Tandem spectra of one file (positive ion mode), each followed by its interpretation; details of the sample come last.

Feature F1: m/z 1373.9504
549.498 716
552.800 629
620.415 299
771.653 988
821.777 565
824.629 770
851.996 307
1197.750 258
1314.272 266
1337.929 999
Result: Ion formula probably C75H139O17P2+. This ion alone may not settle the call. Some main peaks are unassigned, so the spectrum may be mixed. Observed at 24.7 min.

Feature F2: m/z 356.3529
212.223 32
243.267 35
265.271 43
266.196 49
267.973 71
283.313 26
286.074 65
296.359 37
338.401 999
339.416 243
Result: Ion formula probably C22H46NO2+. Some main peaks are unassigned, so the spectrum may be mixed. Observed at 24.8 min.

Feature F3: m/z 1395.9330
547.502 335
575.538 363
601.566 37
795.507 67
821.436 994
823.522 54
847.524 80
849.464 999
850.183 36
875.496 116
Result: Ion formula probably C75H138NaO17P2+. This scan alone may not settle the call. Some main peaks are unassigned, so the spectrum may be mixed. Observed at 24.7 min.

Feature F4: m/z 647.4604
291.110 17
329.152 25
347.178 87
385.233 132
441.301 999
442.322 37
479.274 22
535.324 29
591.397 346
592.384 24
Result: The ion is C42H64O3P+. This scan alone may not settle the call. Some main peaks are unassigned, so the spectrum may be mixed. Observed at 24.9 min.

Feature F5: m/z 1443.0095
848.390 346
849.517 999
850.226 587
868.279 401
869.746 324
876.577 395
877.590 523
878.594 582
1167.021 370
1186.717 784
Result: Ion formula probably C79H146NO17P2+. Some main peaks are unassigned, so the spectrum may be mixed. Observed at 24.8 min.

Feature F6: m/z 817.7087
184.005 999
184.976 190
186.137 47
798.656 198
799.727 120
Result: Ion formula probably C47H96N2O6P+. The selected precursor is its M+2 isotope peak. Observed at 24.4 min.

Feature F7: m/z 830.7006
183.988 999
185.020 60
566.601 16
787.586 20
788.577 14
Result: Ion formula probably C48H97NO7P+. This scan alone may not settle the call. Observed at 25.0 min.

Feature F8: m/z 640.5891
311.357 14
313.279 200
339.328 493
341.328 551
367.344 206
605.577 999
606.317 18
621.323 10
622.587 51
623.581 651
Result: Likely the lipid Cer 39:1;O4 (C39H77NO5, [M+H]+). Observed at 24.4 min.

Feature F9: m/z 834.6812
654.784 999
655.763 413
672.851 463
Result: Ion formula probably C48H93NNaO8+. This ion alone may not settle the call. Observed at 24.6 min.

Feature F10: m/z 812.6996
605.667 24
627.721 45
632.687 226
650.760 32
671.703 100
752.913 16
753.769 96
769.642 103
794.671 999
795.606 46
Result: Ion formula probably C48H94NO8+. Some main peaks are unassigned, so the spectrum may be mixed. Observed at 24.7 min.

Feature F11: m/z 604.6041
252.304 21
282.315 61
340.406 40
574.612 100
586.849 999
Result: Reads as inorganic or metal-containing ion. (p = 0.80). Observed at 24.7 min.

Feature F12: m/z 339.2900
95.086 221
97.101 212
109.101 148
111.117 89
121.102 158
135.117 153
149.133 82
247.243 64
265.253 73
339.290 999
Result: Ion C21H39O3+, likely [M+H-H2O]+ of C21H40O4; structure open. (p = 0.84). Observed at 24.5 min.
Peak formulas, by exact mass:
95.086 C7H11+
97.101 C7H13+
109.101 C8H13+
111.117 C8H15+
121.102 C9H13+
135.117 C10H15+
149.133 C11H17+
247.243 C18H31+ (C3H8O3 lost)
265.253 C18H33O+ (C3H6O2 lost)
339.290 C21H39O3+ precursor

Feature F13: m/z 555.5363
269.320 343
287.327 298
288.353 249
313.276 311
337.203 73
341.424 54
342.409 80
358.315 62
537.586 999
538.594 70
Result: Ion formula probably C35H71O4+. This ion alone may not settle the call. Some main peaks are unassigned, so the spectrum may be mixed. Observed at 24.4 min.

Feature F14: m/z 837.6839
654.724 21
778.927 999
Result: The ion is C47H95N2NaO6P+. This scan alone may not settle the call. Observed at 24.6 min.

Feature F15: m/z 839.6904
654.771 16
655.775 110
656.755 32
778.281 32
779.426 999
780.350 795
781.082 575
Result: Ion formula probably C47H95N2NaO6P+. The selected precursor is its M+2 isotope peak. Observed at 24.5 min.

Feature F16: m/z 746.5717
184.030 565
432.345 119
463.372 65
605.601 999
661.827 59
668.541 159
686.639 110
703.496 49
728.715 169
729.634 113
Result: Ion formula probably C41H81NO8P+. This scan alone may not settle the call. Observed at 24.8 min.

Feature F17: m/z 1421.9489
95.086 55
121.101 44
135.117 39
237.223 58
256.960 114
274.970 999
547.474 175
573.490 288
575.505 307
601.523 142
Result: Tentatively the lipid CL 68:5 (C77H140O17P2, [M+Na]+). This ion alone may not settle the call. (p = 0.54). Observed at 24.8 min.
Peak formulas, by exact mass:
95.086 C7H11+
121.101 C9H13+
237.223 C16H29O+
256.960 C3H8NaO8P2+
274.970 C3H10NaO9P2+

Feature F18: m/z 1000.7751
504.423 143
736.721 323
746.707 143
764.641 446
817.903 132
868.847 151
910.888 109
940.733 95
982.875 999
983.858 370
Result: Ion formula probably C60H107NO8P+. This scan alone may not settle the call. Observed at 25.0 min.

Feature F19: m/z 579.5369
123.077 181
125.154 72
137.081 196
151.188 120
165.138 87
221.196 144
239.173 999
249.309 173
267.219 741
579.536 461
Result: The ion is C37H71O4+. This scan alone may not settle the call. Observed at 24.4 min.

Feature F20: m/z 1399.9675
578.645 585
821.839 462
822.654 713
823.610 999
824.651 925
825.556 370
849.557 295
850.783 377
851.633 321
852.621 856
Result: Ion formula probably C77H141O17P2+. This ion alone may not settle the call. Some main peaks are unassigned, so the spectrum may be mixed. Observed at 24.8 min.

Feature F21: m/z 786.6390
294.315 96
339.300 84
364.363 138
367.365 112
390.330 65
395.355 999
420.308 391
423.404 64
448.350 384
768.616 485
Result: The ion is C45H89NO7P+. Observed at 24.9 min.

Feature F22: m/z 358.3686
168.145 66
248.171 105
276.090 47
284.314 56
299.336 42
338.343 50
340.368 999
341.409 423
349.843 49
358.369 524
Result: Ion formula probably C22H48NO2+. This scan alone may not settle the call. Some main peaks are unassigned, so the spectrum may be mixed. Observed at 25.0 min.

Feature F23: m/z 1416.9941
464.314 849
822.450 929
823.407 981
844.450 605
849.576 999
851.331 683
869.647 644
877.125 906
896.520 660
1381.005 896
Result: Ion formula probably C77H144NO17P2+. Some main peaks are unassigned, so the spectrum may be mixed. Observed at 24.7 min.

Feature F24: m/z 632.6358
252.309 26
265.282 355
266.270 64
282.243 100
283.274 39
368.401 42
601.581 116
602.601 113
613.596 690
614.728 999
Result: The ion is C42H82NO2+. This scan alone may not settle the call. Some main peaks are unassigned, so the spectrum may be mixed. Observed at 24.6 min.

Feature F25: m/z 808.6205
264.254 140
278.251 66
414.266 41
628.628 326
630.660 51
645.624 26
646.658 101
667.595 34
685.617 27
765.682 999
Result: Ion formula probably C47H87NO7P+. This scan alone may not settle the call. Some main peaks are unassigned, so the spectrum may be mixed. Observed at 25.0 min.

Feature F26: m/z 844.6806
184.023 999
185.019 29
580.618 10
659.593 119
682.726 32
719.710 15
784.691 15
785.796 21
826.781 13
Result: Ion formula probably C48H95NO8P+. Observed at 24.5 min.

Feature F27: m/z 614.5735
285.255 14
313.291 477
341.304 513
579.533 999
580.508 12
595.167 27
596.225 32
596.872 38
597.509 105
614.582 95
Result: Ion formula probably C37H76NO5+. This scan alone may not settle the call. Observed at 24.4 min.

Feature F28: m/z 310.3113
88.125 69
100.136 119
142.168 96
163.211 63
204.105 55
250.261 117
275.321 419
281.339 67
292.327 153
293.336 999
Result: The ion is C20H40NO+. This scan alone may not settle the call. Some main peaks are unassigned, so the spectrum may be mixed. Observed at 24.8 min.

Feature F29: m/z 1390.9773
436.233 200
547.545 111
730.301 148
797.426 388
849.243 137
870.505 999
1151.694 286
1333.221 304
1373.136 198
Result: Ion formula probably C75H142NO17P2+. This scan alone may not settle the call. Observed at 24.7 min.

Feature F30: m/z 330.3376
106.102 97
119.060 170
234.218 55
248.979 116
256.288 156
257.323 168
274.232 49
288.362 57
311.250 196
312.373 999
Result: The ion is C20H44NO2+. Some main peaks are unassigned, so the spectrum may be mixed. Observed at 24.8 min.

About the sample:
Organism or sample type: Homo sapiens
Mass spectrometer: LTQ Orbitrap Velos
Study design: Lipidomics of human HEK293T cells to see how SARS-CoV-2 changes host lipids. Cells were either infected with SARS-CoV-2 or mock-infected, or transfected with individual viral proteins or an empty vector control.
Treatment: viral protein ORF3a plasmid
Time: 48 h
Strain: HEK293T
Material: cells
Study: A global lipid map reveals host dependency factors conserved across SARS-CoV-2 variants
